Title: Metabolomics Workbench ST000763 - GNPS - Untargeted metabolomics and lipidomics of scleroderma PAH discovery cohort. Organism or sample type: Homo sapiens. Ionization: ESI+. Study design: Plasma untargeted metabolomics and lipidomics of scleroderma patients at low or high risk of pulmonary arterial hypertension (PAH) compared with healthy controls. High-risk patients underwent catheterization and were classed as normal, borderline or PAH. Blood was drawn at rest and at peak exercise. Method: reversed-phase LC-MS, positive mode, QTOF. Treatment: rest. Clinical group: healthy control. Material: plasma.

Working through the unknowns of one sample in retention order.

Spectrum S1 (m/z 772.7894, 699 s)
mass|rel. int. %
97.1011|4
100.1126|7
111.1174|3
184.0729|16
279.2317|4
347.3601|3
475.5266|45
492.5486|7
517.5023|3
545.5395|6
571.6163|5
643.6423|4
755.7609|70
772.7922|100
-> Low-mass fragments fit 100.1126 C6H14N+, 97.1011 C7H13+. No confident formula. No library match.

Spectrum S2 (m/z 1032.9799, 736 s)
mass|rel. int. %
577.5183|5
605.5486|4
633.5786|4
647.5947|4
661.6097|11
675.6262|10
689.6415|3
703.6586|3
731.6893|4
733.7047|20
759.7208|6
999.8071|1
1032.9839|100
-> Best ion formula, uncertain: C66H130NO6+.
Peak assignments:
577.5183: C37H69O4+
605.5486: C39H73O4+
633.5786: C41H77O4+
647.5947: C42H79O4+
661.6097: C43H81O4+
675.6262: C44H83O4+
689.6415: C45H85O4+
703.6586: C46H87O4+
731.6893: C48H91O4+
733.7047: C48H93O4+
759.7208: C50H95O4+
1032.9839: C66H130NO6+ (precursor)

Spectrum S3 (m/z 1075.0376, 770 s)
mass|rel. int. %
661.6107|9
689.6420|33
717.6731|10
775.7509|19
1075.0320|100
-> Best ion formula, uncertain: C69H136NO6+.
Peak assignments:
661.6107: C43H81O4+
689.6420: C45H85O4+
717.6731: C47H89O4+
775.7509: C51H99O4+
1075.0320: C69H136NO6+ (precursor)

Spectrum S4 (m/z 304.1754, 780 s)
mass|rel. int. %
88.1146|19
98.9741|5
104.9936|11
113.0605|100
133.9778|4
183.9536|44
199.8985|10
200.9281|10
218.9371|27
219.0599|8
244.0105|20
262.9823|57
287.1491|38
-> Neutral losses: NH3 to 287.1491. Low-mass fragments fit 113.0605 C6H9O2+. No confident formula. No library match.

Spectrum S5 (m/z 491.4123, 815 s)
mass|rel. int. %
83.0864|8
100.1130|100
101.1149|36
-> Low-mass fragments fit 100.1130 C6H14N+, 83.0864 C6H11+. No confident formula. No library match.

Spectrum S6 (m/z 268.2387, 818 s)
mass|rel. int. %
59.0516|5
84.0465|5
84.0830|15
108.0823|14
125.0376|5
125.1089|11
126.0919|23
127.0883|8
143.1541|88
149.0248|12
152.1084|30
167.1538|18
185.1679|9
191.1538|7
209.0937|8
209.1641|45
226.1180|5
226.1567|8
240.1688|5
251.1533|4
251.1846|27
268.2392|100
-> Low-mass fragments fit 143.1541 C8H19N2+, 126.0919 C7H12NO+. No confident formula. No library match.

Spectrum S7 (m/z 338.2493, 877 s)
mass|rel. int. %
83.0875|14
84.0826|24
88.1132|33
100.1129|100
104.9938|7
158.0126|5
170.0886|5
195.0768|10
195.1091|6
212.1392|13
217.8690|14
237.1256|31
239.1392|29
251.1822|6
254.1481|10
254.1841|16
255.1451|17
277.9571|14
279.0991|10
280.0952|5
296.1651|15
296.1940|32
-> Low-mass fragments fit 100.1129 C6H14N+, 88.1132 C5H14N+. No confident formula. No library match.

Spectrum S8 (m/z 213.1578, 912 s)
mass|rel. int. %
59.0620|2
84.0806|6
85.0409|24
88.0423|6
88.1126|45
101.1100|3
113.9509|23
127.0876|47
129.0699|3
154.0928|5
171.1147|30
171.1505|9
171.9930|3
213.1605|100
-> C11H21N2O2+; most likely C11H20N2O2 as [M+H]+. No structure assigned.
Peak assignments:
84.0806: C5H10N+ (C6H11NO2 lost)
88.1126: C5H14N+ (C6H7NO2 lost)
127.0876: C6H11N2O+ (C5H10O lost)
171.1505: C9H19N2O+ (C2H2O lost)
213.1605: C11H21N2O2+ (precursor)
